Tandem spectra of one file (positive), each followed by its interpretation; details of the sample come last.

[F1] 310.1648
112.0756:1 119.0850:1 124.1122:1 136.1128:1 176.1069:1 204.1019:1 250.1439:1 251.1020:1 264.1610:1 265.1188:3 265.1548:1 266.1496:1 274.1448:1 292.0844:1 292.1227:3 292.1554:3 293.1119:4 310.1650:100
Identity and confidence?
Best ion formula, uncertain: C16H24NO5+. This ion alone may not settle the call. RT 80 s.

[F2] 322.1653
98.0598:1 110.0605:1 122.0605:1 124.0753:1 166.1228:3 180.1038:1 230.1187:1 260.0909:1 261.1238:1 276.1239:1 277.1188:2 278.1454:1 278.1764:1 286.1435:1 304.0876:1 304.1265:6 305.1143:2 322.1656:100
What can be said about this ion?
Best ion formula, uncertain: C17H24NO5+. This scan alone may not settle the call. RT 81 s.

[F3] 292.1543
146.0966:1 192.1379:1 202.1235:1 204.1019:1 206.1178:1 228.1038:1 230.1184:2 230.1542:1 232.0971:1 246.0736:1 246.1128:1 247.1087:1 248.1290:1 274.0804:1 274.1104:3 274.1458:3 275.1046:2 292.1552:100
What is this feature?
The ion is C16H22NO4+. RT 83 s.

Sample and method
Source given for the study: environmental samples
Instrument: Q Exactive
Study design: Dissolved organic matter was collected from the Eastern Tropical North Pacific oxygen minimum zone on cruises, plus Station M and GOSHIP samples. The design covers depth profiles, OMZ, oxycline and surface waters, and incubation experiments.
Extract: solid phase extraction (PPL), methanol
Material: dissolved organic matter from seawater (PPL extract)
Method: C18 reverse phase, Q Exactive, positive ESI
Study: Lab ETNP 2017 and 2018
Keywords: DOM, marine metabolomes
